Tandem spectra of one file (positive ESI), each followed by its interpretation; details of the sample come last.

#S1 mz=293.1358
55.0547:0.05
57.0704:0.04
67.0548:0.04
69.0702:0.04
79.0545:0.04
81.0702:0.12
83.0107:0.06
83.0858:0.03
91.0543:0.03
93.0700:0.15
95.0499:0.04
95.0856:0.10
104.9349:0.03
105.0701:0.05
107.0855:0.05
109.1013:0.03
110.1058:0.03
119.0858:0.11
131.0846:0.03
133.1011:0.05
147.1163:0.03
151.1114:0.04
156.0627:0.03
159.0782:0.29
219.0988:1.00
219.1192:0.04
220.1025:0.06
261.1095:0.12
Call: Small ions: 119.0858 C9H11+, 93.0700 C7H9+, 81.0702 C6H9+. tR 5.6 min.

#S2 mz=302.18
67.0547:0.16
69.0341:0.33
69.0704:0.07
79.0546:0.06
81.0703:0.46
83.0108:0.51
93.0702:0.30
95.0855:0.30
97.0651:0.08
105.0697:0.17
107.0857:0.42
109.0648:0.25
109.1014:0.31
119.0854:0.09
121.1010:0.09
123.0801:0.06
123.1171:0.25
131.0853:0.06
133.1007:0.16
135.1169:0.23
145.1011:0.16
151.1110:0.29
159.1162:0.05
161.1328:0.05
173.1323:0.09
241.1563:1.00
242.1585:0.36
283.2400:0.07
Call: Tentative composition C17H26NaO3+. The selected precursor is its M+1 isotope peak. Estimated probability 0.64. tR 5.8 min.

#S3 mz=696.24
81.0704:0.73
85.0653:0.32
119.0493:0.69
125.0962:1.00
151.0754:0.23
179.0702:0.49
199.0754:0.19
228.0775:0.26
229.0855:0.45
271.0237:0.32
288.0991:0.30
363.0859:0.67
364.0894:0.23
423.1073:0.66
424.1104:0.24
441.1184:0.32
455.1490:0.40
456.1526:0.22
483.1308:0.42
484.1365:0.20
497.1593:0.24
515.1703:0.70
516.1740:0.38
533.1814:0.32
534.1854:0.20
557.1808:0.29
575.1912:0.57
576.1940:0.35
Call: Small ions: 125.0962 C8H13O+, 85.0653 C5H9O+, 81.0704 C6H9+. tR 5.8 min.

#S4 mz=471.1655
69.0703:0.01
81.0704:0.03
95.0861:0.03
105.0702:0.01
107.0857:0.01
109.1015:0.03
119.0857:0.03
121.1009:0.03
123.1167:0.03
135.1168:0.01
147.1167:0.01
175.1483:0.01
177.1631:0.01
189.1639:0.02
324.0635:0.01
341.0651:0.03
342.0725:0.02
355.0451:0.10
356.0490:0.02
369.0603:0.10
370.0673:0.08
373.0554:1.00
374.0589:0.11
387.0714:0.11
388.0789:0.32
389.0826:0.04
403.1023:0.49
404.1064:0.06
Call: Unassigned. tR 5.8 min.

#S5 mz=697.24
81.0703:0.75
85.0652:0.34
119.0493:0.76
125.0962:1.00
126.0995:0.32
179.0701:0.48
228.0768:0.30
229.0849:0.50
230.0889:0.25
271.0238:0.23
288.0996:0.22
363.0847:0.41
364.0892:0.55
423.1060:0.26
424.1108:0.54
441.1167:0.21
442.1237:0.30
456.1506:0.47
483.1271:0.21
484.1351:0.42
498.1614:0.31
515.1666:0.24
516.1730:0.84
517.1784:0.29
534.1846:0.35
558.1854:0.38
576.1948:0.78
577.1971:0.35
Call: Small ions: 125.0962 C8H13O+, 85.0652 C5H9O+, 81.0703 C6H9+. tR 5.9 min.

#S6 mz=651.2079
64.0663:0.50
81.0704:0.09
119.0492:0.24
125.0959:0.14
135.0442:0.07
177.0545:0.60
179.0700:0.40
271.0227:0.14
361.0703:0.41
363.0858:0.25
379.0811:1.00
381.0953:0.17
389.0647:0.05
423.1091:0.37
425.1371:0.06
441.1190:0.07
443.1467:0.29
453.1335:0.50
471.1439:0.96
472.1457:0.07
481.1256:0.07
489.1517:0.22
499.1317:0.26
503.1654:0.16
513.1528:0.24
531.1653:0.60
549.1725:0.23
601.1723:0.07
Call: Small ions: 125.0959 C8H13O+, 81.0704 C6H9+. tR 5.9 min.

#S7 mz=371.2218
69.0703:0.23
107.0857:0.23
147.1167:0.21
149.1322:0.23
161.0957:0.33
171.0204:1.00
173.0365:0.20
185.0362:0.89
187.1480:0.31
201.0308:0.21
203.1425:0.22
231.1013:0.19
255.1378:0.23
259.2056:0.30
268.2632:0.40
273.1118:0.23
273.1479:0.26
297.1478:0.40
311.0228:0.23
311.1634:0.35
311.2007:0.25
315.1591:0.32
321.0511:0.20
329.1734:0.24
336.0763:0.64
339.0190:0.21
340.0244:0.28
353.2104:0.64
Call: Small ions: 149.1322 C11H17+, 107.0857 C8H11+, 69.0703 C5H9+. tR 6.0 min.

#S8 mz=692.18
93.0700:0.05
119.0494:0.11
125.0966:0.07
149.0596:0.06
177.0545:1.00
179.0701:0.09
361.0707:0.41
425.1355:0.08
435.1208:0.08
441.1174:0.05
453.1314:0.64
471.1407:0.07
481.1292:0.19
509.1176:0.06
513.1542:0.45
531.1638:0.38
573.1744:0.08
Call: Small ions: 125.0966 C8H13O+, 93.0700 C7H9+. tR 6.0 min.

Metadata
Species: Euphorbiaceae
Acquired on: Q-Exactive Plus
Preparation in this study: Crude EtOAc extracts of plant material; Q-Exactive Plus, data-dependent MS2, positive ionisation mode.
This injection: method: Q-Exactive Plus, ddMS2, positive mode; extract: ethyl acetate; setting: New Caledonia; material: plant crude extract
Study: New Caledonian Euphorbiaceae part1
